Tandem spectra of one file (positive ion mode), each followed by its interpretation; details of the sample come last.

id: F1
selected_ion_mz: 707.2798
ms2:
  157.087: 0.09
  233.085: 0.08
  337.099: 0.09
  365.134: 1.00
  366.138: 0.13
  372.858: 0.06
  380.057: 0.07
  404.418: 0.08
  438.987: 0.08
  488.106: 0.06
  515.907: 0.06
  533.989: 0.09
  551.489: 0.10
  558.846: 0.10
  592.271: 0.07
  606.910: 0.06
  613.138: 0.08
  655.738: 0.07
Tentatively Di(propylene glycol) dibenzoate, CC(COCC(C)OC(=O)c1ccccc1)OC(=O)c1ccccc1 (C20H22O5, [2M+Na]+). This ion alone may not settle the call. RT 87 s.
Fragment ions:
m/z 365.134 C20H22NaO5+

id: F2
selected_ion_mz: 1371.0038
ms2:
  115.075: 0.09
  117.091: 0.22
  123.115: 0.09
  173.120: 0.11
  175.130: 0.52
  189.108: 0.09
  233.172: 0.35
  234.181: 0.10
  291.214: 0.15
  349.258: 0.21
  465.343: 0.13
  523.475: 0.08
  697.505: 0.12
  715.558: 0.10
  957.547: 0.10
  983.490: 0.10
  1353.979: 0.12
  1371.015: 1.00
Neutral losses: NH3 to 1353.979. Low-mass fragments fit 117.091 C6H13O2+, 115.075 C6H11O2+. RT 543 s.

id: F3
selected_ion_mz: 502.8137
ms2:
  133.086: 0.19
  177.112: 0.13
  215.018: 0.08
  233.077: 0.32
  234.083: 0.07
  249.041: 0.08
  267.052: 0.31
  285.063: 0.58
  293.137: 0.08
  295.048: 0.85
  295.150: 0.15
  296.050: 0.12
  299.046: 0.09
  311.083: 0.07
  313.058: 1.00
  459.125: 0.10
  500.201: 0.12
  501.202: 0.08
Low-mass fragments fit 133.086 C6H13O3+. Often a marker: 133.086 (polyethylene glycol unit); isomers are possible. RT 242 s.

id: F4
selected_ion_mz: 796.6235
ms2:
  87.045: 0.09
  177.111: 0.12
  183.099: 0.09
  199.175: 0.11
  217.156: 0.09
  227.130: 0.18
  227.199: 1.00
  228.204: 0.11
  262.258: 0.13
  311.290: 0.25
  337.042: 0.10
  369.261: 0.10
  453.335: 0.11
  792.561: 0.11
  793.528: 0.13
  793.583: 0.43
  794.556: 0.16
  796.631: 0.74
Low-mass fragments fit 87.045 C4H7O2+. RT 630 s.

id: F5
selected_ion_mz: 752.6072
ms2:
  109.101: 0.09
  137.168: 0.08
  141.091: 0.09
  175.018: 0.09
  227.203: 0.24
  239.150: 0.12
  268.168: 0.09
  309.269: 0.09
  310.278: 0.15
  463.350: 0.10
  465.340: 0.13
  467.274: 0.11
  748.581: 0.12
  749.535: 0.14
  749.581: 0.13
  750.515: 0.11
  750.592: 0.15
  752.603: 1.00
Low-mass fragments fit 141.091 C8H13O2+, 109.101 C8H13+. RT 698 s.

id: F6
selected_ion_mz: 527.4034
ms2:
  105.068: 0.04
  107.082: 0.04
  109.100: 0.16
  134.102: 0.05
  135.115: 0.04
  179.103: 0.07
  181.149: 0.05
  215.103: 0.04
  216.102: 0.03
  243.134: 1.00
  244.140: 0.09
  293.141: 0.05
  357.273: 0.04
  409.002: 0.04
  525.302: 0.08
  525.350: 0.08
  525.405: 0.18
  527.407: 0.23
Tentative composition C32H56NaO4+. RT 651 s.
Fragment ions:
m/z 109.100 C8H13+
m/z 179.103 C9H16NaO2+
m/z 215.103 C12H16NaO2+
m/z 243.134 C14H20NaO2+
m/z 527.407 C32H56NaO4+ (precursor)

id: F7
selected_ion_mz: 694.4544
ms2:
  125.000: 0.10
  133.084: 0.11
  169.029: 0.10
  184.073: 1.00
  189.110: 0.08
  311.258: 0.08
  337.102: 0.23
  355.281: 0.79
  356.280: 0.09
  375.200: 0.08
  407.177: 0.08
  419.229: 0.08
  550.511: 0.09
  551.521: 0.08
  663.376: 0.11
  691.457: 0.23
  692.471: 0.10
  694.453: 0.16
Not annotated. RT 488 s.

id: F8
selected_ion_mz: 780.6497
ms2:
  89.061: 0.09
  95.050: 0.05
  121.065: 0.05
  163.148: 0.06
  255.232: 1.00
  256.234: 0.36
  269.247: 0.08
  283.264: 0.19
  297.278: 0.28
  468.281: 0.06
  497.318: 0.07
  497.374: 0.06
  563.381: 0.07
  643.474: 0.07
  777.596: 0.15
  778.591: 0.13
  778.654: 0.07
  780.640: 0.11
Low-mass fragments fit 163.148 C12H19+, 121.065 C8H9O+, 95.050 C6H7O+. RT 722 s.

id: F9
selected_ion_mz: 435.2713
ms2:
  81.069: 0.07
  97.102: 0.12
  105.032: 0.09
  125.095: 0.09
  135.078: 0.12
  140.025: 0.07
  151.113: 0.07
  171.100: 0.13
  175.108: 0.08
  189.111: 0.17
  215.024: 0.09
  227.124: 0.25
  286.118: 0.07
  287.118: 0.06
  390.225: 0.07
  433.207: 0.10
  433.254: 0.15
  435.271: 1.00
Low-mass fragments fit 81.069 C6H9+. RT 311 s.

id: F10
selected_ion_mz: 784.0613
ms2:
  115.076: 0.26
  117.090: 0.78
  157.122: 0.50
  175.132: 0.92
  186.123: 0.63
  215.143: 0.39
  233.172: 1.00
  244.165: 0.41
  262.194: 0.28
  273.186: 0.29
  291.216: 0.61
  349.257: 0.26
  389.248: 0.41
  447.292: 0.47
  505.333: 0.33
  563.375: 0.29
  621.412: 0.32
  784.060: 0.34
Low-mass fragments fit 115.076 C6H11O2+. RT 586 s.

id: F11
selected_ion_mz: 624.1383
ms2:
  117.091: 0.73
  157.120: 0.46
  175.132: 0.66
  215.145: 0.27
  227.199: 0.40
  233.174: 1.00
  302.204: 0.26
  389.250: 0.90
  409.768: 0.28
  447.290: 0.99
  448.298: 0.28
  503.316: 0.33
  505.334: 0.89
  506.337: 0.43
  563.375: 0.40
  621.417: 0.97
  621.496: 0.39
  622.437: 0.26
Low-mass fragments fit 117.091 C6H13O2+. RT 680 s.

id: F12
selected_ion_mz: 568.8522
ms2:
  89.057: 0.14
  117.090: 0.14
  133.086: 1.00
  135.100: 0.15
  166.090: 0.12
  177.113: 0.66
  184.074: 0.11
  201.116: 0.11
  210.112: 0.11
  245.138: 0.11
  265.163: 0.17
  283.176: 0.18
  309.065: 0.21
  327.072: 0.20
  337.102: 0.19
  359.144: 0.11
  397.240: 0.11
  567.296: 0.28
Low-mass fragments fit 135.100 C6H15O3+, 133.086 C6H13O3+. Often a marker: 133.086 (polyethylene glycol unit); isomers are possible. RT 249 s.

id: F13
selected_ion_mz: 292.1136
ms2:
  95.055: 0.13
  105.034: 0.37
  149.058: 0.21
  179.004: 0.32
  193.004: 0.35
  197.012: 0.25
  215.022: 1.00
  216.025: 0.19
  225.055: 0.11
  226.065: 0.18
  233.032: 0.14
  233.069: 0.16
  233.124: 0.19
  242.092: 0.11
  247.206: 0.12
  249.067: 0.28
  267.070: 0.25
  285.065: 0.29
Unknown. RT 398 s.

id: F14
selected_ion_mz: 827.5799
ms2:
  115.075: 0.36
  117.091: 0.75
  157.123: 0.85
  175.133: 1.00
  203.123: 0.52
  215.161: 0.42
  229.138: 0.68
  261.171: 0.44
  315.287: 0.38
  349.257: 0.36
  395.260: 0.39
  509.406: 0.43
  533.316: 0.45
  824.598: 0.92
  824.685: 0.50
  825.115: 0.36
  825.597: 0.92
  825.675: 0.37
Low-mass fragments fit 117.091 C6H13O2+, 115.075 C6H11O2+. RT 625 s.

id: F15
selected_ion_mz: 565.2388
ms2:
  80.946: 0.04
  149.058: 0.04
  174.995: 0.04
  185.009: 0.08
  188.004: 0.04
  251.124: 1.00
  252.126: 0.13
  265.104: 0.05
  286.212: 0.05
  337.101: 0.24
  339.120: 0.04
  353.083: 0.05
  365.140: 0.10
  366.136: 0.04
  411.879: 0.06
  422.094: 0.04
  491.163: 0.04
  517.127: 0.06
Tentative formulas, best first: C28H41N2O6S2+ (score 0.08, explains 88%). RT 179 s.

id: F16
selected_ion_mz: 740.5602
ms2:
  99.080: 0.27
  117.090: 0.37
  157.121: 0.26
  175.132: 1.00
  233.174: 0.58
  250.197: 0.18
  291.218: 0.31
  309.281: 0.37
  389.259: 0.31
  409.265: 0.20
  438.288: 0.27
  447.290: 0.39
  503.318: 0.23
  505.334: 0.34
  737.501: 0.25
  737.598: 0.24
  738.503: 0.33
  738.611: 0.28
Tentative composition C42H79NO7P+. This scan alone may not settle the call. RT 687 s.

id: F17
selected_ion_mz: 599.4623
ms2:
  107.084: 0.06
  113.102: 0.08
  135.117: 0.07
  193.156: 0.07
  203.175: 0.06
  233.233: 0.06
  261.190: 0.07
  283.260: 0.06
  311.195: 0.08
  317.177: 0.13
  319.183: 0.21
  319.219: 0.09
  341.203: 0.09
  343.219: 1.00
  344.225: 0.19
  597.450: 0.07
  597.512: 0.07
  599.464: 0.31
Low-mass fragments fit 135.117 C10H15+, 107.084 C8H11+. RT 688 s.

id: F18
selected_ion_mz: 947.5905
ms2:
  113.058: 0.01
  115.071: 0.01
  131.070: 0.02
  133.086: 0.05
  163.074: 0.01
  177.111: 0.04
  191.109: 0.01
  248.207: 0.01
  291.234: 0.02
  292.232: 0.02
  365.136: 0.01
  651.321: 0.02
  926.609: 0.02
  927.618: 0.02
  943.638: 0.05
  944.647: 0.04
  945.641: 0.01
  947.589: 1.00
Low-mass fragments fit 133.086 C6H13O3+, 131.070 C6H11O3+. Often a marker: 133.086 (polyethylene glycol unit); isomers are possible. RT 428 s.

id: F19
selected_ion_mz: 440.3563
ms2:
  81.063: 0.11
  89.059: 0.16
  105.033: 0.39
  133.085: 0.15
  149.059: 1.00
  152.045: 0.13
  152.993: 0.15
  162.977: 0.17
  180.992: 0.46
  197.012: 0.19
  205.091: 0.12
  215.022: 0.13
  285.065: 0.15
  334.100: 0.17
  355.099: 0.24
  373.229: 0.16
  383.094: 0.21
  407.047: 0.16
Low-mass fragments fit 89.059 C4H9O2+. Often a marker: 89.059 (polyethylene glycol unit); isomers are possible. RT 391 s.

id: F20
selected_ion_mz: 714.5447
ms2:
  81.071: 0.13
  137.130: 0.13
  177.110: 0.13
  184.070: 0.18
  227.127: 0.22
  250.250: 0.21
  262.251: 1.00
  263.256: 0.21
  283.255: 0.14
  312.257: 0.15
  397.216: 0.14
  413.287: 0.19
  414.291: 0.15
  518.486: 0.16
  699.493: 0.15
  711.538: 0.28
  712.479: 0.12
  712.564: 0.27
Tentative composition C40H76NO9+. This scan alone may not settle the call. Much of the strong signal is not assigned to this ion. RT 608 s.

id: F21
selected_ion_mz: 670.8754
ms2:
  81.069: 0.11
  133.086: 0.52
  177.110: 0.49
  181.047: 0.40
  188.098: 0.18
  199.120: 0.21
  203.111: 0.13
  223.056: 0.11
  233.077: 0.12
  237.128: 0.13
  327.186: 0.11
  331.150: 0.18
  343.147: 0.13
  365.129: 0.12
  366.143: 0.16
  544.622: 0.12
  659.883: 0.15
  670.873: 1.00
Low-mass fragments fit 133.086 C6H13O3+, 81.069 C6H9+. Often a marker: 133.086 (polyethylene glycol unit); isomers are possible. RT 256 s.

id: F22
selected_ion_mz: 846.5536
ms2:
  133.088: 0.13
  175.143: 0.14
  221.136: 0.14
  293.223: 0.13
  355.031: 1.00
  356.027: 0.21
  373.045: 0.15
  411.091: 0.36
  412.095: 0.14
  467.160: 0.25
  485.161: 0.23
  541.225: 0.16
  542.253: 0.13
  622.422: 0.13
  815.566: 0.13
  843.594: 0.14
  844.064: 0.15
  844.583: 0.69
Not annotated. RT 610 s.

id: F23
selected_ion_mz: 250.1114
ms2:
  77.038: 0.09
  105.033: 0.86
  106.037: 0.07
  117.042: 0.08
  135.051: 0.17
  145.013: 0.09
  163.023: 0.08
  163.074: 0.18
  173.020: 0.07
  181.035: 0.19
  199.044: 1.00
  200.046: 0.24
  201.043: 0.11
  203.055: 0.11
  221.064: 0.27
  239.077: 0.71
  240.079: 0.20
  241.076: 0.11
Low-mass fragments fit 77.038 C6H5+. RT 290 s.

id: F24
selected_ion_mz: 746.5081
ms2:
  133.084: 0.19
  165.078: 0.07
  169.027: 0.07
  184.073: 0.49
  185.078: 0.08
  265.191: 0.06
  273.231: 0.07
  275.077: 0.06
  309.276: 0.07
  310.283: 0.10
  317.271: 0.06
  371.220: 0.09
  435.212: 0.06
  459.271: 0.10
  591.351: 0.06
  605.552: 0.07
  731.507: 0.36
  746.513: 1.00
Tentative composition C43H73NO7P+. This scan alone may not settle the call. RT 528 s.

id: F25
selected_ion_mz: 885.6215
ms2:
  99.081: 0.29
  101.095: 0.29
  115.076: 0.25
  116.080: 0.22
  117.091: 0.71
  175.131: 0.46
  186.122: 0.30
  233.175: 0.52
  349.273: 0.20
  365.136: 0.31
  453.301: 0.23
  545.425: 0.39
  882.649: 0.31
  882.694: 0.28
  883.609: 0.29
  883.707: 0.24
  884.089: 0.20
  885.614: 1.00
Low-mass fragments fit 117.091 C6H13O2+, 99.081 C6H11O+. RT 658 s.

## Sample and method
Species: Homo sapiens
Mass spectrometer: maXis
Study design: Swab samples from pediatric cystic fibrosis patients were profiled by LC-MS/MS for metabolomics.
Method: maXis LC-MS/MS
Clinical group: pediatric cystic fibrosis
Dataset: Pediatric CF samples
